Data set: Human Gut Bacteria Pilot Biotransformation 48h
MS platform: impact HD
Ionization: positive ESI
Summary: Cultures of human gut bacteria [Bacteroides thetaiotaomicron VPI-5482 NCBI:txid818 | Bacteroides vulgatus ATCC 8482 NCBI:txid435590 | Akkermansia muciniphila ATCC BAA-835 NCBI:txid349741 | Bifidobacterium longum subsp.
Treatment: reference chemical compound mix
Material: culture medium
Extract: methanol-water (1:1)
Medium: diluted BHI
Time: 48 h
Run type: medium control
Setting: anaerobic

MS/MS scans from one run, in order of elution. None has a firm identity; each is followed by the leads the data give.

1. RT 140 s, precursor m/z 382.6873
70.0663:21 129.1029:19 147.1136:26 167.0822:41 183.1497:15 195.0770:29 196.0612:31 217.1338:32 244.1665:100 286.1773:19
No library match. No formula scored well. Small ions: 147.1136 C6H15N2O2+, 129.1029 C6H13N2O+.

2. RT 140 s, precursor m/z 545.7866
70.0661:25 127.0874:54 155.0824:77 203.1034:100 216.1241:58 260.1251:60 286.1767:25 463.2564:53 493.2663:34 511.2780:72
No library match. No formula scored well. Small ions: 155.0824 C7H11N2O2+, 127.0874 C6H11N2O+, 70.0661 C4H8N+. Often a marker: 70.0661 (proline immonium); isomers are possible.

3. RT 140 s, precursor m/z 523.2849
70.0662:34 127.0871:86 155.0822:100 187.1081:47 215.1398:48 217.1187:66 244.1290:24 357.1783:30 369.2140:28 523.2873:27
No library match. Ranked ion formulas (unconfirmed): C27H43N2O6S+ (97% of fragment height). Small ions: 155.0822 C7H11N2O2+, 127.0871 C6H11N2O+, 70.0662 C4H8N+. Often a marker: 70.0662 (proline immonium); isomers are possible.

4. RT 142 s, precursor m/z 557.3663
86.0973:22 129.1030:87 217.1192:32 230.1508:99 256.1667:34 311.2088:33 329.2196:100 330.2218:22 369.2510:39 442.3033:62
Tentatively CCC(C)C(NC(=O)C(NC(=O)C(CCCCN)NC(=O)C(N)C(C)O)C(C)C)C(=O)N1CCCC1C(=O)O or a related isomer (C26H48N6O7, [M+H]+).
Annotated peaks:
86.0973 C5H12N+
129.1030 C6H13N2O+
217.1192 C9H17N2O4+
230.1508 C10H20N3O3+
256.1667 C12H22N3O3+
329.2196 C15H29N4O4+
369.2510 C18H33N4O4+
442.3033 C21H40N5O5+
Structure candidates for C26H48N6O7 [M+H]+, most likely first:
CCC(C)C(NC(=O)C(NC(=O)C(CCCCN)NC(=O)C(N)C(C)O)C(C)C)C(=O)N1CCCC1C(=O)O, p=0.37
other, p=0.63

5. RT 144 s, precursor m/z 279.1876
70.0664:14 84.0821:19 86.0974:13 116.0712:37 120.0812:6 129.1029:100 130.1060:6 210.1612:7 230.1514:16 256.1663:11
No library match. No formula scored well. Small ions: 120.0812 C8H10N+, 86.0974 C5H12N+.

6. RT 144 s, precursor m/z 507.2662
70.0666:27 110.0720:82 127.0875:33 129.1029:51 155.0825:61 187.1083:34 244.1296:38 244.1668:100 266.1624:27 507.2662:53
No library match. No formula scored well. Small ions: 155.0825 C7H11N2O2+, 129.1029 C6H13N2O+, 127.0875 C6H11N2O+.

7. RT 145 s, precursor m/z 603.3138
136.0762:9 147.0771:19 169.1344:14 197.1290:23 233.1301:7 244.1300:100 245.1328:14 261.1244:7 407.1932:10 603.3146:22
Likely CC(C)C(N)C(=O)N1CCCC1C(=O)NC(Cc1ccc(O)cc1)C(=O)N1CCCC1C(=O)NC(CCC(N)=O)C(=O)O or a close isomer (C29H42N6O8, [M+H]+). Likely class: Polypeptides.
Annotated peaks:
136.0762 C8H10NO+
147.0771 C5H11N2O3+
169.1344 C9H17N2O+
197.1290 C10H17N2O2+
233.1301 C13H17N2O2+
244.1300 C10H18N3O4+
261.1244 C14H17N2O3+
407.1932 C19H27N4O6+
603.3146 C29H43N6O8+ precursor
Structure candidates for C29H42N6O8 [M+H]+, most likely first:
CC(C)C(N)C(=O)N1CCCC1C(=O)NC(Cc1ccc(O)cc1)C(=O)N1CCCC1C(=O)NC(CCC(N)=O)C(=O)O, p=0.77
other, p=0.23

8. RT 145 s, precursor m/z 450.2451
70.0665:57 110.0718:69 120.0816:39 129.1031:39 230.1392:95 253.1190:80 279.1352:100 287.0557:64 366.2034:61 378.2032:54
Reads as magnesium adduct ion (MgC18H39N4O5Cl+). This scan alone may not settle the call.

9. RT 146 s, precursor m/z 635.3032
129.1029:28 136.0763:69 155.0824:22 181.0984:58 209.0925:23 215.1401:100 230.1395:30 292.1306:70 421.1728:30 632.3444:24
Tentative composition C29H43N6O10+. This scan alone may not settle the call.
Annotated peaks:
129.1029 C6H13N2O+
136.0763 C8H10NO+
155.0824 C7H11N2O2+
181.0984 C9H13N2O2+
209.0925 C10H13N2O3+
215.1401 C10H19N2O3+
230.1395 C11H20NO4+
292.1306 C14H18N3O4+
421.1728 C19H25N4O7+

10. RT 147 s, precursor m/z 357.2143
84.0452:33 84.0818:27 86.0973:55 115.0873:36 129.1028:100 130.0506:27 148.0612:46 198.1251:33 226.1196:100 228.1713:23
C16H29N4O5+; most likely C16H28N4O5 as [M+H]+. No structure assigned.
Annotated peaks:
84.0452 C4H6NO+
84.0818 C5H10N+
86.0973 C5H12N+
115.0873 C5H11N2O+
129.1028 C6H13N2O+
130.0506 C5H8NO3+
148.0612 C5H10NO4+
198.1251 C9H16N3O2+
226.1196 C10H16N3O3+
228.1713 C11H22N3O2+

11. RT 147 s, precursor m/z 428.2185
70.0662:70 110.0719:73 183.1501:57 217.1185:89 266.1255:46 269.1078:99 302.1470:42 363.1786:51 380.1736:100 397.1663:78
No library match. No formula scored well. Small ions: 110.0719 C5H8N3+, 70.0662 C4H8N+. Often a marker: 110.0719 (histidine immonium), 70.0662 (proline immonium); isomers are possible.

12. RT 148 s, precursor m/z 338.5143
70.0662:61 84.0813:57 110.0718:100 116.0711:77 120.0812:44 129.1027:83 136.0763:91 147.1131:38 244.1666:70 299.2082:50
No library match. No formula scored well. Small ions: 136.0763 C8H10NO+, 120.0812 C8H10N+, 116.0711 C5H10NO2+, 110.0718 C5H8N3+, 84.0813 C5H10N+, 70.0662 C4H8N+. Often a marker: 136.0763 (tyrosine immonium), 120.0812 (phenylalanine immonium), 110.0718 (histidine immonium); isomers are possible.

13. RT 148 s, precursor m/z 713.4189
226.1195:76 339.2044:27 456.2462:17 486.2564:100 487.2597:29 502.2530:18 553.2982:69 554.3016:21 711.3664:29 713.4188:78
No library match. No formula scored well.

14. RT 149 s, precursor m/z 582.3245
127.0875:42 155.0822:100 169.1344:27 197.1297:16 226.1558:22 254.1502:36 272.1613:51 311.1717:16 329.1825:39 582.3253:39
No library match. No formula scored well. Small ions: 169.1344 C9H17N2O+, 155.0822 C7H11N2O2+, 127.0875 C6H11N2O+.

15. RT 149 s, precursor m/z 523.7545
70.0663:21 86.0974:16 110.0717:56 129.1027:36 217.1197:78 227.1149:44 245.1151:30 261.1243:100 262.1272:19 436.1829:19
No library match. No formula scored well. Small ions: 110.0717 C5H8N3+, 86.0974 C5H12N+. Often a marker: 110.0717 (histidine immonium), 86.0974 (leucine or isoleucine immonium); isomers are possible.
